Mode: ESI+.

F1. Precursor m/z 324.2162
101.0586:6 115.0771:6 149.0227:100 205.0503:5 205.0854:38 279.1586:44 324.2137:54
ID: Precursor loses C2H7N to 279.1586. Ranked ion formulas (unconfirmed): C18H30NO4+ 0.37. RT 3.4 min.

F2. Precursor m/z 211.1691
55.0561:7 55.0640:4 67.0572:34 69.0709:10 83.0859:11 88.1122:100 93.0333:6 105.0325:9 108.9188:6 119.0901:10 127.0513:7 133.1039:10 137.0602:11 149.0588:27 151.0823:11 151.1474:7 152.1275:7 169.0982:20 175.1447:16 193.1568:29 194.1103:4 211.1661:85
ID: By mass alone: 151.1474 C11H19+, 88.1122 C5H14N+, 83.0859 C6H11+. RT 3.3 min.

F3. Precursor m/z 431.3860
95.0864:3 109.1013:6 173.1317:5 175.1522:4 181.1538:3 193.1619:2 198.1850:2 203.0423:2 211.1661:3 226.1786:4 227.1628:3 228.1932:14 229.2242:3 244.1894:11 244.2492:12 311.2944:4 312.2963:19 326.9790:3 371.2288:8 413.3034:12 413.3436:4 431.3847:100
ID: By mass alone: 173.1317 C13H17+, 109.1013 C8H13+, 95.0864 C7H11+. RT 3.4 min.

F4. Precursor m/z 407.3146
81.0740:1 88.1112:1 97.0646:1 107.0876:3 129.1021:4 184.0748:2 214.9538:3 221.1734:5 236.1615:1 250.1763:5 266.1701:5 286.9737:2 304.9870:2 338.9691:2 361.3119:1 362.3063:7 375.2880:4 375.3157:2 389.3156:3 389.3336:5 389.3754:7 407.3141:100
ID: Precursor loses CH4O to 375.2880. By mass alone: 88.1112 C5H14N+. RT 3.4 min.

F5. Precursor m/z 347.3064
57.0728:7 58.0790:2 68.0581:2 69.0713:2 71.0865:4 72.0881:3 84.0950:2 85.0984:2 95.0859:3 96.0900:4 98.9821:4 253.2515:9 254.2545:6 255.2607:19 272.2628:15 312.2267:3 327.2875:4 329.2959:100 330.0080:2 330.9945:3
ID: Tentative composition C20H41O4+. The selected precursor is its M+2 isotope peak. RT 3.2 min.

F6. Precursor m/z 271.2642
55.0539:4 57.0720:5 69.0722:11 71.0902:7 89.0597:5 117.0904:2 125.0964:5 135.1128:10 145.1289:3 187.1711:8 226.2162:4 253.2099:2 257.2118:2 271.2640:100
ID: Tentative composition C17H35O2+. A better scan would help confirm this. RT 3.2 min.

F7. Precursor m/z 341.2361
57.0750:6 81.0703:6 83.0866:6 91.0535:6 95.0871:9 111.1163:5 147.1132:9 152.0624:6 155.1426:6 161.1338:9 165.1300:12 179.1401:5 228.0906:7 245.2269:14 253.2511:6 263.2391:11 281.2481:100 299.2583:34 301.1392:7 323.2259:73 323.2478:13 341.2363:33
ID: Precursor loses H2O to 323.2259. By mass alone: 111.1163 C8H15+, 91.0535 C7H7+, 81.0703 C6H9+. RT 3.2 min.

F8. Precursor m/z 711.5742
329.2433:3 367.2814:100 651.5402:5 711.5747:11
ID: Probably MG 17:0, C20H40O4, as [2M+Na]+. This ion alone may not settle the call. Estimated probability 0.76. RT 3.2 min.
Fragment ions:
m/z 711.5747 C40H80NaO8+ (precursor)
m/z 367.2814 C20H40NaO4+

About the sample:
Sample origin: Homo sapiens
Preparation in this study: Serum lipid extraction.
Material: serum
Clinical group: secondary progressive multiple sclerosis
Method: LC-QTOF positive mode
Title: Metabolomics Workbench ST000688 - GNPS - Biomarkers for different types of Multiple Scelerosis (MS) (BMS vs SPMS lipidomics)
